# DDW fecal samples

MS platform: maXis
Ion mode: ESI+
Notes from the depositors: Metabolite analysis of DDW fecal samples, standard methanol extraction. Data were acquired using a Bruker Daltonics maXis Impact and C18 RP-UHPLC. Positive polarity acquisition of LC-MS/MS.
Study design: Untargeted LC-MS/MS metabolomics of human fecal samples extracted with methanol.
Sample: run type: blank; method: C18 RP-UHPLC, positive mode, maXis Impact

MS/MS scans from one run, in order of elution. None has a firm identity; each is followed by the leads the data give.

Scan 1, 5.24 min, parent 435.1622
133.098 : 28, 175.110 : 66 C10H16NaO+, 235.133 : 156 C14H19O3+, 317.136 : 48 C16H22NaO5+, 377.160 : 61 C20H25O7+, 435.163 : 1000 C20H28NaO9+ precursor
Annotation?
Likely formula C20H28O9 ([M+Na]+, ion C20H28NaO9+). (p = 0.70)

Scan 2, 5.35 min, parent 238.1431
105.034 : 64 C7H5O+, 108.080 : 38, 109.065 : 58 C7H9O+, 119.085 : 42 C9H11+, 121.087 : 23, 135.104 : 33, 136.111 : 235 C9H14N+, 137.098 : 51, 148.075 : 161 C9H10NO+, 149.082 : 26, 150.126 : 61, 162.095 : 24, 171.035 : 21, 178.122 : 1000 C11H16NO+, 179.126 : 93, 180.129 : 21, 238.142 : 79 C13H20NO3+ precursor
Which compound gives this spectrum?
Likely formula C13H19NO3 ([M+H]+, ion C13H20NO3+). (p = 0.85)

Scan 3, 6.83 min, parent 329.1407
91.053 : 34, 105.034 : 293 C7H5O+, 119.050 : 1000 C8H7O+, 120.055 : 35, 149.060 : 795 C9H9O2+, 150.063 : 66, 163.076 : 909 C10H11O2+, 164.080 : 134
Annotation?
[M+H]+ of C19H20O5; best candidate, uncertain: 2-(2-benzoyloxyethoxy)ethyl 4-methylbenzoate, Cc1ccc(C(=O)OCCOCCOC(=O)c2ccccc2)cc1. Class: Benzene and substituted derivatives. (p = 0.62).
Structure candidates for C19H20O5 [M+H]+, most likely first: 62% 2-(2-benzoyloxyethoxy)ethyl 4-methylbenzoate, Cc1ccc(C(=O)OCCOCCOC(=O)c2ccccc2)cc1; 38% other

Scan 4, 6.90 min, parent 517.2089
105.033 : 145 C7H5O+, 113.062 : 30, 149.060 : 1000 C9H9O2+, 150.064 : 122, 193.087 : 47 C11H13O3+, 233.082 : 21, 351.146 : 24
Annotation?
Ion formula probably C27H33O10+. (p = 0.90)

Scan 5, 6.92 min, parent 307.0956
105.034 : 1000 C7H5O+ benzoyl, 106.038 : 71, 163.075 : 471 C10H11O2+, 165.095 : 125
Which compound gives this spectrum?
Likely CC(COC(=O)c1ccccc1)OC(=O)c1ccccc1 (C17H16O4, [M+Na]+). Class: Benzene and substituted derivatives. (p = 0.72).
Structure candidates for C17H16O4 [M+Na]+, most likely first: 72% CC(COC(=O)c1ccccc1)OC(=O)c1ccccc1; 28% other

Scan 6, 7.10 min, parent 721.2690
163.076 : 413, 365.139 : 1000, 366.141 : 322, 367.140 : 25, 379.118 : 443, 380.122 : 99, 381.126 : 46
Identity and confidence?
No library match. Ranked ion formulas (unconfirmed): C35H45O16+ (100% of fragment height); C33H46NaO16+ (100% of fragment height).

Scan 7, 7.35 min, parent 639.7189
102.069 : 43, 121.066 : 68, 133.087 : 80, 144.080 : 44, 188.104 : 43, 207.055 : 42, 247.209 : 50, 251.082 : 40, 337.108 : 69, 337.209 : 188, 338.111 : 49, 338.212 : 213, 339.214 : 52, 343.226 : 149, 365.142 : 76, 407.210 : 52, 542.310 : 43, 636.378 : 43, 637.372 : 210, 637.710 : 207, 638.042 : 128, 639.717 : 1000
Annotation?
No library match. Formula: undetermined. By mass alone: 144.080 C10H10N+, 121.066 C8H9O+.

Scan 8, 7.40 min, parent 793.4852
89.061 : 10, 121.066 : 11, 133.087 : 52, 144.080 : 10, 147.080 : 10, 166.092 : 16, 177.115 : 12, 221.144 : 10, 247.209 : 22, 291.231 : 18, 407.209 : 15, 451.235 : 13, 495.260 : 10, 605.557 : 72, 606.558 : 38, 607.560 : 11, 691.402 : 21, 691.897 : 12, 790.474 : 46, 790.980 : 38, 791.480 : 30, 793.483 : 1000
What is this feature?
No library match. Formula: undetermined. By mass alone: 133.087 C6H13O3+, 121.066 C8H9O+. Often a marker: 133.087 (polyethylene glycol unit); isomers are possible.

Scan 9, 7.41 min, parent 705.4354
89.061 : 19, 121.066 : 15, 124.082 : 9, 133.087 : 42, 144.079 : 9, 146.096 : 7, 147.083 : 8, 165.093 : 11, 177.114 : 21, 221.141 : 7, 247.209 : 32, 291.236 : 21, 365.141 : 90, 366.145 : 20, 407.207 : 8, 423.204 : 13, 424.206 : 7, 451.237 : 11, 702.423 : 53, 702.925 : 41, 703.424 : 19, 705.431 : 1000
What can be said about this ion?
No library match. Formula: undetermined. By mass alone: 146.096 C10H12N+, 133.087 C6H13O3+. Often a marker: 133.087 (polyethylene glycol unit); isomers are possible.

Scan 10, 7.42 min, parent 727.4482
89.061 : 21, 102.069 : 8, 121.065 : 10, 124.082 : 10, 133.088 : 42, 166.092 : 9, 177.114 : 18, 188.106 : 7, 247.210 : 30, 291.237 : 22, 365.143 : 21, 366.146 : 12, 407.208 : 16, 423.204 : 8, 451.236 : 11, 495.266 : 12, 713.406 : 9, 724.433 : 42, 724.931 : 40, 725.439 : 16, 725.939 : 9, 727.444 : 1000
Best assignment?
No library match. Formula: undetermined. By mass alone: 121.065 C8H9O+.

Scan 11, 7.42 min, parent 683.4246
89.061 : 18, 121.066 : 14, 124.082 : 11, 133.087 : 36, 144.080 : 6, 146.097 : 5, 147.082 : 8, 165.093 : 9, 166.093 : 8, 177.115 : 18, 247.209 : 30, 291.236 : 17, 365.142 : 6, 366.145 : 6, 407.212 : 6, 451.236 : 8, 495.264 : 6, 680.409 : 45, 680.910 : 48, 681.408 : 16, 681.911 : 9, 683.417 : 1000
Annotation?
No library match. Formula: undetermined. By mass alone: 146.097 C10H12N+, 121.066 C8H9O+.

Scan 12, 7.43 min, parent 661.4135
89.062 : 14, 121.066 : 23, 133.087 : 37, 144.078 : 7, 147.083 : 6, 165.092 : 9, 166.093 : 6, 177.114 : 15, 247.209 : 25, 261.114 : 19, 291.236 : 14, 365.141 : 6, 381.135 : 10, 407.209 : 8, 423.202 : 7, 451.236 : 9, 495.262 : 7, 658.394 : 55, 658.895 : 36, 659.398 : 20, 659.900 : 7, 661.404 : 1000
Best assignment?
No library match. Formula: undetermined. By mass alone: 165.092 C10H13O2+.

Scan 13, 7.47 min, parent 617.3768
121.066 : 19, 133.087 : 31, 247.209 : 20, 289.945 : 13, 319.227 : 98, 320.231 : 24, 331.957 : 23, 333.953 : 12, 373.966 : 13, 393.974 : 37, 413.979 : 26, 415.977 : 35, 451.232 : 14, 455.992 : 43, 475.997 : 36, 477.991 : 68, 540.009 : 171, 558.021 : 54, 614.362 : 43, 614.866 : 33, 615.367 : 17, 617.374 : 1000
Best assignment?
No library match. Formula: undetermined. By mass alone: 121.066 C8H9O+.

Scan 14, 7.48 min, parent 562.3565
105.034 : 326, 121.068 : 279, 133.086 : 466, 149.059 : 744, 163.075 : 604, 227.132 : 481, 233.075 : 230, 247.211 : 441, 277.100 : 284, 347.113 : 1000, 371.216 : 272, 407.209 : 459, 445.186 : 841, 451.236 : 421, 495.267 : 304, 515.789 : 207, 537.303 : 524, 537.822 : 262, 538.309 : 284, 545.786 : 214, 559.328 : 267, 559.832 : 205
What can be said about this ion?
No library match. Formula: undetermined. By mass alone: 133.086 C6H13O3+. Often a marker: 133.086 (polyethylene glycol unit); isomers are possible.

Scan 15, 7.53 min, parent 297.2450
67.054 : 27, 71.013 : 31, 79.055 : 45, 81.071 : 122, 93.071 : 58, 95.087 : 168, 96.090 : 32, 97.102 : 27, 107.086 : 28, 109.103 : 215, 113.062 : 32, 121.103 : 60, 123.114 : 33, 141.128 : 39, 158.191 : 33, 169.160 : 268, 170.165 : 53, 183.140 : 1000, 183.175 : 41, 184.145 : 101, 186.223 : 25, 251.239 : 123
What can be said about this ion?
The ion is C18H33O3+. A better scan would help confirm this.

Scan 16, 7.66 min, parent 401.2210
97.029 : 38, 123.008 : 644, 141.019 : 921 C6H5O4+, 151.004 : 590, 152.006 : 63, 159.030 : 67, 169.014 : 1000, 170.017 : 68, 178.997 : 58, 187.029 : 260, 197.009 : 178 C8H5O6+, 215.020 : 40, 359.230 : 44, 399.311 : 842
What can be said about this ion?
Likely formula C20H32O8 ([M+H]+, ion C20H33O8+). Class: Carboxylic acids and derivatives. (p = 0.87)

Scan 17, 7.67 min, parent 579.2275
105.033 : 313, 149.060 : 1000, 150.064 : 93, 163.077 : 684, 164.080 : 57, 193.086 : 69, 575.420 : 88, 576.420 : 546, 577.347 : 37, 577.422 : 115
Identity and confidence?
Ion formula probably C32H35O10+. A better scan would help confirm this.

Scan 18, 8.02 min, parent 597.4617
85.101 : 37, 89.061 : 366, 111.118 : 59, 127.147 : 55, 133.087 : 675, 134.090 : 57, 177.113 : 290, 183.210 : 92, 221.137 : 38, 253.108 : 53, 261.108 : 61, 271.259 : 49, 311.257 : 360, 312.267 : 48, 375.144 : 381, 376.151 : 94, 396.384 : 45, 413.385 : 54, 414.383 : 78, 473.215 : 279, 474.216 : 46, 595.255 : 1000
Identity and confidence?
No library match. Formula: undetermined. By mass alone: 133.087 C6H13O3+, 89.061 C4H9O2+. Often a marker: 133.087 (polyethylene glycol unit), 89.061 (polyethylene glycol unit); isomers are possible.

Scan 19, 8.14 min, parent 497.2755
267.166 : 6, 285.178 : 22, 293.137 : 22 C14H22NaO5+, 295.154 : 10, 303.186 : 49, 304.189 : 7, 321.128 : 5, 321.191 : 7 C15H29O7+, 367.138 : 25 C16H24NaO8+, 367.210 : 18, 368.145 : 10, 385.149 : 18 C16H26NaO9+, 395.206 : 42, 396.213 : 10, 423.199 : 21 C20H32NaO8+, 424.207 : 7, 441.212 : 144 C20H34NaO9+, 442.217 : 37, 479.266 : 6, 497.275 : 1000 C24H42NaO9+ precursor
What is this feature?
Likely formula C24H42O9 ([M+Na]+, ion C24H42NaO9+). This ion alone may not settle the call. (p = 0.86)

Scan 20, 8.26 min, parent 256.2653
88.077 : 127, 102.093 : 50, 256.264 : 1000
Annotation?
Ion formula probably C16H34NO+. A better scan would help confirm this.

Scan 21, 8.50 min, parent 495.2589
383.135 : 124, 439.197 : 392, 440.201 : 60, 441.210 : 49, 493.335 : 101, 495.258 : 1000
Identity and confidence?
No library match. Ranked ion formulas (unconfirmed): C26H39O9+ (82% of fragment height). Mass differences fit C4H8 to 439.197.

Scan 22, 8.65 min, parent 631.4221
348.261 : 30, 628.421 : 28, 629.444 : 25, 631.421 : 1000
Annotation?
Ion formula probably C35H60NaO8+. This ion alone may not settle the call.
